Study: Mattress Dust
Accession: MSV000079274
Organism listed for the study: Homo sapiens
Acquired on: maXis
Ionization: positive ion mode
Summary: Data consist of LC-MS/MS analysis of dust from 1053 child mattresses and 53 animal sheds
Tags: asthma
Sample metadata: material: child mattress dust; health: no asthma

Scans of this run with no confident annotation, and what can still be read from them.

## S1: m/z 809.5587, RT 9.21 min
strong (>30%): 809.558 [C40H82NaO14+ (precursor)]
weak (<5%): 133.086 471.240 [C20H39O12+]
-> C40H82NaO14+; most likely C40H82O14 as [M+Na]+. No structure assigned. Another ion of the same compound would help confirm this.

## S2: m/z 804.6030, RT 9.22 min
strong (>30%): 133.086 177.112 471.235 787.577 [C40H83O14+ (NH3 lost)] 804.600 [C40H86NO14+ (precursor)]
medium (5-30%): 117.091 [C6H13O2+] 127.149 [C9H19+] 131.071 [C6H11O3+] 134.091 141.164 [C10H21+] 161.121 175.097 [C8H15O4+] 178.116 197.226 [C14H29+] 219.123 [C10H19O5+] 221.140 [C10H21O5+] 241.252 [C16H33O+] 265.164 [C12H25O6+] 285.278 [C18H37O2+] 309.193 329.305 [C20H41O3+] 330.307 353.215 [C16H33O8+] 397.250 [C29H33O+] 441.263 [C27H37O5+] 472.240 788.587 789.588
-> [M+NH4]+ of C40H82O14; a weak lead is CCCCCCCCCCCCCCOCCOCCOCCOCCOCCOCCOCCOCCOCCOCCOCCOCCOCCO or something close to it. Class: Organooxygen compounds.
Ranked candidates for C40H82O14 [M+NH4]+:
- CCCCCCCCCCCCCCOCCOCCOCCOCCOCCOCCOCCOCCOCCOCCOCCOCCOCCO 0.37
- something else 0.63

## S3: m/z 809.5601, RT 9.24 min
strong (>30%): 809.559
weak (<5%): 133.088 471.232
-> C40H82NaO14+; most likely C40H82O14 as [M+Na]+. No structure assigned. Class: Organooxygen compounds. Another ion of the same compound would help confirm this.

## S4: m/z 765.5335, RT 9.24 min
strong (>30%): 765.532 [C38H78NaO13+ (precursor)]
weak (<5%): 283.262 [C18H35O2+] 762.596
-> Best ion formula, uncertain: C38H78NaO13+. Another ion of the same compound would help confirm this.

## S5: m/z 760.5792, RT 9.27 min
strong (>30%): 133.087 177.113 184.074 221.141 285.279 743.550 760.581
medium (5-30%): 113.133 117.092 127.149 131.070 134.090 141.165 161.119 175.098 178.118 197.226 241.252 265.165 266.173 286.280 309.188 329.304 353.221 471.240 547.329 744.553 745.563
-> Precursor loses NH3 to 743.550. Low-mass fragments fit 141.165 C10H21+, 127.149 C9H19+, 113.133 C8H17+.

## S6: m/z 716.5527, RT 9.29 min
strong (>30%): 133.087 177.113 699.526 [C36H75O12+ (NH3 lost)] 716.553 [C36H78NO12+ (precursor)]
medium (5-30%): 113.131 [C8H17+] 117.091 [C6H13O2+] 127.148 [C9H19+] 141.165 [C10H21+] 155.177 161.118 [C8H17O3+] 175.095 [C8H15O4+] 178.117 197.226 [C14H29+] 221.139 [C10H21O5+] 222.142 241.254 [C16H33O+] 265.166 [C12H25O6+] 283.173 [C12H27O7+] 285.279 [C18H37O2+] 309.191 [C14H29O7+] 329.305 [C20H41O3+] 503.310 [C22H47O12+] 700.526 [C35H74NO12+ (CH4 lost)] 701.527
weak (<5%): 97.099 125.131 [C9H17+] 353.214 397.238
-> C36H78NO12+; most likely C36H74O12 as [M+NH4]+. No structure assigned.
Ranked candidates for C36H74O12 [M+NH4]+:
- CCCCCCCCCCCCCCOCCOCCOCCOCCOCCOCCOCCOCCOCCOCCOCCO 0.43
- something else 0.57

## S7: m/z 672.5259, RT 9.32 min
strong (>30%): 133.087 177.113 655.497 [C34H71O11+ (NH3 lost)] 672.525 [C34H74NO11+ (precursor)]
medium (5-30%): 117.091 [C6H13O2+] 127.148 [C9H19+] 131.068 [C6H11O3+] 134.089 141.164 [C10H21+] 155.179 [C11H23+] 161.118 [C8H17O3+] 175.097 [C8H15O4+] 178.117 197.226 [C14H29+] 221.139 [C10H21O5+] 241.254 [C16H33O+] 265.164 [C12H25O6+] 285.280 [C18H37O2+] 286.280 309.187 [C21H25O2+] 329.304 [C20H41O3+] 330.306 353.219 459.280 [C20H43O11+] 479.398 [C26H55O7+] 656.499 657.504
weak (<5%): 219.124 [C10H19O5+]
-> [M+NH4]+ of C34H70O11; a weak lead is CCCCCCCCCCCCCCOCCOCCOCCOCCOCCOCCOCCOCCOCCOCCO or something close to it. Class: Organooxygen compounds.
Ranked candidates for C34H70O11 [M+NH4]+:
- CCCCCCCCCCCCCCOCCOCCOCCOCCOCCOCCOCCOCCOCCOCCO 0.52
- something else 0.48

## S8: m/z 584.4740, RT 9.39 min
strong (>30%): 133.086 177.113 285.280 [C18H37O2+] 371.227 [C16H35O9+] 567.446 [C30H63O9+ (NH3 lost)]
medium (5-30%): 117.090 [C6H13O2+] 127.149 [C9H19+] 134.091 141.165 [C10H21+] 178.117 197.224 [C14H29+] 198.231 221.140 [C10H21O5+] 239.148 [C10H23O6+] 241.253 [C16H33O+] 265.158 283.177 [C12H27O7+] 286.285 327.205 328.201 329.306 457.348 501.378 502.379 568.446 [C29H62NO9+ (CH4 lost)] 581.291 582.298 584.474 [C30H66NO9+ (precursor)]
-> [M+NH4]+ of C30H62O9; a weak lead is CCCCCCCCCCCCCCOCCOCCOCCOCCOCCOCCOCCOCCO or something close to it.
Ranked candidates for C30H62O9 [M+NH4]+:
- CCCCCCCCCCCCCCOCCOCCOCCOCCOCCOCCOCCOCCO 0.51
- something else 0.49
